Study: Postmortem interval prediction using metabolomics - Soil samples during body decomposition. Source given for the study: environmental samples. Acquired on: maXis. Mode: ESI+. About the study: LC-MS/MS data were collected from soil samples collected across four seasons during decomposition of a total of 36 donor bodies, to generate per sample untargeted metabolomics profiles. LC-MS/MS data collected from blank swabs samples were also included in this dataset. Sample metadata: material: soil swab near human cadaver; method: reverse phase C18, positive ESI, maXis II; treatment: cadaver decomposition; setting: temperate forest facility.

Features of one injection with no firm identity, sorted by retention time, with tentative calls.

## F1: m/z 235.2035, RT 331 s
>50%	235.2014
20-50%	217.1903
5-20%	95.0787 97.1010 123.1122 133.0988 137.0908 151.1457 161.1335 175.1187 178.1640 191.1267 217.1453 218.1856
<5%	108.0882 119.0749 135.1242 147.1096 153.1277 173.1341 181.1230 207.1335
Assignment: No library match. No confident formula. By mass alone: 97.1010 C7H13+.

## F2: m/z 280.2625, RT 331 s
>50%	280.2621 [C18H34NO+ precursor]
20-50%	245.2245 [C18H29+] 263.2358 [C18H31O+]
5-20%	95.0857 [C7H11+] 97.1040 109.0998 [C8H13+] 121.0923 127.1133 [C8H15O+] 165.1625 [C12H21+] 175.1479 179.1827 189.1630 246.2225 [C17H28N+] 264.2396
<5%	100.0779 109.0654 [C7H9O+] 119.0815 128.1063 [C7H14NO+] 170.1531 [C10H20NO+] 184.1639 203.1793 [C15H23+] 252.2768
Assignment: Tentatively the lipid FA 18:2 amide (C18H33NO, [M+H]+). (p = 0.56)

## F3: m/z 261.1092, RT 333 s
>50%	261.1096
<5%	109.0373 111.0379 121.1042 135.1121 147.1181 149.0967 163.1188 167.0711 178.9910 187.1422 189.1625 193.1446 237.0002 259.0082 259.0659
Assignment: Best ion formula, uncertain: C13H18NaO4+. Another ion of the same compound would help confirm this.

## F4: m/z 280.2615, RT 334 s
>50%	263.2364 [C18H31O+] 280.2607 [C18H34NO+ precursor]
20-50%	95.0839 [C7H11+] 245.2253 [C18H29+]
5-20%	83.0888 97.1007 [C7H13+] 109.1062 121.1042 123.1133 127.1160 133.1011 [C10H13+] 147.1127 156.1425 161.1281 165.1278 [C11H17O+] 170.1557 [C10H20NO+] 175.1467 179.1486 179.1820 198.1818 246.2175 264.2450
Assignment: Best ion formula, uncertain: C18H34NO+. (p = 0.85)

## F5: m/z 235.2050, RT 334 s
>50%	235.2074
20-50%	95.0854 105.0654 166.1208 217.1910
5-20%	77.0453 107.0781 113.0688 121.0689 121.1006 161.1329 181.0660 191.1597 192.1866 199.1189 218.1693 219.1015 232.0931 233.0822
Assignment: Best ion formula, uncertain: C16H27O+. This scan alone may not settle the call.

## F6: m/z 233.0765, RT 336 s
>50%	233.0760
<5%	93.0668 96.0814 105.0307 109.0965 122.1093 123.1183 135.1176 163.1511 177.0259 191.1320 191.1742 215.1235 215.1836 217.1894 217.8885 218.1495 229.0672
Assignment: Best ion formula, uncertain: C11H14NaO4+. Another ion of the same compound would help confirm this.

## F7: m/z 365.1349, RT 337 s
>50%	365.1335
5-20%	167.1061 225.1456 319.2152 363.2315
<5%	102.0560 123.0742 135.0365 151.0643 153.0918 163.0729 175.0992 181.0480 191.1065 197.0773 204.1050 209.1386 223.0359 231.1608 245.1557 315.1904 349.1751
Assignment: Best ion formula, uncertain: C20H22NaO5+. Another ion of the same compound would help confirm this.

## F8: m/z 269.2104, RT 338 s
>50%	251.1994 [C16H27O2+]
5-20%	95.0633 95.0838 [C7H11+] 109.1028 [C8H13+] 121.1040 123.1193 133.1063 135.1147 141.0914 [C8H13O2+] 153.1277 [C10H17O+] 167.0914 233.1449 252.2017
<5%	81.0705 [C6H9+] 93.0714 [C7H9+] 123.1006 147.1234 181.1149 205.1917 223.2094 233.1852 252.1449
Assignment: C16H29O3+; most likely C16H28O3 as [M+H]+. No structure assigned. (p = 0.72).
Candidates for C16H28O3 [M+H]+, with the chance of each: NP45, CC1(C)CCCC2(C)C1CCC(C)(O)C2CC(=O)O: 19%; not listed: 81%

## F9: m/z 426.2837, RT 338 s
>50%	426.2808 [C23H40NO6+ precursor]
20-50%	148.0600 [C5H10NO4+]
5-20%	102.0585 107.0714 [C4H11O3+] 119.0876 130.0498 [C5H8NO3+] 169.1229 [C10H17O2+] 175.0968 [C8H15O4+] 175.1457 234.2309 243.2088 [C18H27+] 262.2286 279.2060 279.2304 [C18H31O2+] 297.2400 [C18H33O3+] 310.2025 [C17H28NO4+] 311.2220 [C18H31O4+] 380.2781 [C22H38NO4+] 408.2719 [C23H38NO5+] 409.2693 424.2429 424.2733
Assignment: Best ion formula, uncertain: C23H40NO6+. (p = 0.87)

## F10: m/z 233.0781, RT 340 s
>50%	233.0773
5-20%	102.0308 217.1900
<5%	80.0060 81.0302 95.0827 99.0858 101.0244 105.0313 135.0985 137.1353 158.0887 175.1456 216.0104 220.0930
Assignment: Best ion formula, uncertain: C11H14NaO4+. This scan alone may not settle the call.

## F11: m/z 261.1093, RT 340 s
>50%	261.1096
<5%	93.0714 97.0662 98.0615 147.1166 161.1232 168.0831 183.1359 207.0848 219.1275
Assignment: Best ion formula, uncertain: C13H18NaO4+. Another ion of the same compound would help confirm this.

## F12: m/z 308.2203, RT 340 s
>50%	308.2214 [C18H30NO3+ precursor]
20-50%	192.1371 [C12H18NO+] 290.2079 [C18H28NO2+] 293.2139
5-20%	164.1040 193.1445 275.1992 291.2076 291.2778
<5%	99.0734 107.0819 109.1003 [C8H13+] 135.0758 139.0726 153.0847 189.1090 193.1184 262.2112 288.1864 292.2115 292.2817 306.2093
Assignment: C18H30NO3+; most likely C18H29NO3 as [M+H]+. No structure assigned. This scan alone may not settle the call. (p = 0.89).
Candidates for C18H29NO3 [M+H]+, with the chance of each: CCCCCc1ccc(C(=O)CCCCCCCC(=O)O)[nH]1 (in silico): 16%; not listed: 84%

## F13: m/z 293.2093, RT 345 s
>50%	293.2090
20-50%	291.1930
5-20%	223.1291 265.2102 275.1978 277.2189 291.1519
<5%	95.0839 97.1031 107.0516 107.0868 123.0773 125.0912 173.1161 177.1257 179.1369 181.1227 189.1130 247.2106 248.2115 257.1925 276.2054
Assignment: Best ion formula, uncertain: C18H29O3+. This scan alone may not settle the call.

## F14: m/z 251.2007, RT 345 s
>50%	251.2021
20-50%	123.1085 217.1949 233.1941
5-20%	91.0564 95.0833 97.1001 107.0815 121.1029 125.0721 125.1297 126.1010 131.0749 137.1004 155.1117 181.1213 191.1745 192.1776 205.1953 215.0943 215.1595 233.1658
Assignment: Best ion formula, uncertain: C16H27O2+.

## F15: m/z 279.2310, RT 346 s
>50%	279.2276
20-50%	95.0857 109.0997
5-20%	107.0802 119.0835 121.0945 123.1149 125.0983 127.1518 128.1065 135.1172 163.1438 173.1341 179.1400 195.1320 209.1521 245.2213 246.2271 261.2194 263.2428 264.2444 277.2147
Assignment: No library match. No confident formula. Neutral losses: H2O to 261.2194.

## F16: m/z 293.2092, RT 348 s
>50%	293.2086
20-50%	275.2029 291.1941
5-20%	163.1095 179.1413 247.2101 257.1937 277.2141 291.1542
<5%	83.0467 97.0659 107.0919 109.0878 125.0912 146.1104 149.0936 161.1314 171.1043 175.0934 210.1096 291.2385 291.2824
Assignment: Composition C18H29O3+; not identified further. This scan alone may not settle the call.

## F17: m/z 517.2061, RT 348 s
>50%	149.0591 [C9H9O2+]
20-50%	193.0856 [C11H13O3+] 307.1163 [C16H19O6+]
5-20%	105.0337 [C7H5O+] 150.0643 194.0860 308.1204 351.1480
<5%	113.0612 150.0351 195.0963 233.0851 352.1483 515.3094
Assignment: Best ion formula, uncertain: C27H33O10+. Class: Benzene and substituted derivatives. This scan alone may not settle the call. (p = 0.87).
Candidates for C27H32O10 [M+H]+, with the chance of each: O=C(CCCC(=O)OCCOCCOC(=O)c1ccccc1)OCCOCCOC(=O)c1ccccc1 (in silico): 12%; CC(C)(C(=O)OCCOCCOC(=O)c1ccccc1)C(=O)OCCOCCOC(=O)c1ccccc1 (in silico): 3%; not listed: 85%

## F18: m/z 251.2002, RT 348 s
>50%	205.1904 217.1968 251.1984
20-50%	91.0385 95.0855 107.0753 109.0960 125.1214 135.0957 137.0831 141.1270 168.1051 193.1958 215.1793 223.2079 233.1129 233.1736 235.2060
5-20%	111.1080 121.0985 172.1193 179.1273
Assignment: Composition C16H27O2+; not identified further. This scan alone may not settle the call.

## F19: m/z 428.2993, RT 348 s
>50%	410.2868 [C23H40NO5+] 426.3931
20-50%	130.0506 [C5H8NO3+] 148.0622 [C5H10NO4+] 312.2910 [C19H38NO2+] 411.2914 426.2536 426.3224
5-20%	99.0414 102.0515 107.0845 [C8H11+] 122.1047 160.0569 180.1450 191.1818 200.1582 245.2116 [C14H29O3+] 263.2115 263.2357 [C18H31O+] 392.2684 408.2947 409.2983
Assignment: Best ion formula, uncertain: C23H42NO6+. (p = 0.55)

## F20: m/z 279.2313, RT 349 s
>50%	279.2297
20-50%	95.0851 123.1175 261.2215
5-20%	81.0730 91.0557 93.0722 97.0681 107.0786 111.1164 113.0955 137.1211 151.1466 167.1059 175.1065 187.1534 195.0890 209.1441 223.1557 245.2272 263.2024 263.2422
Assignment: Composition C18H31O2+; not identified further.

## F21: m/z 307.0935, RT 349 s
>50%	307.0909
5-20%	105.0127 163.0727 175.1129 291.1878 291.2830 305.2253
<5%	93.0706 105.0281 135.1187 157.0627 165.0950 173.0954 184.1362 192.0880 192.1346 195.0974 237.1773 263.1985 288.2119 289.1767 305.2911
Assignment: Best ion formula, uncertain: C17H16NaO4+. This scan alone may not settle the call.

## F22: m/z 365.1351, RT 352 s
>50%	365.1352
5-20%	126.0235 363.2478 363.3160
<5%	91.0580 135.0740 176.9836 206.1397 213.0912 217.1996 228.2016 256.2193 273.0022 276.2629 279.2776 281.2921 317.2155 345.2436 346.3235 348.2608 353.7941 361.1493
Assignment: Best ion formula, uncertain: C20H22NaO5+. Another ion of the same compound would help confirm this.
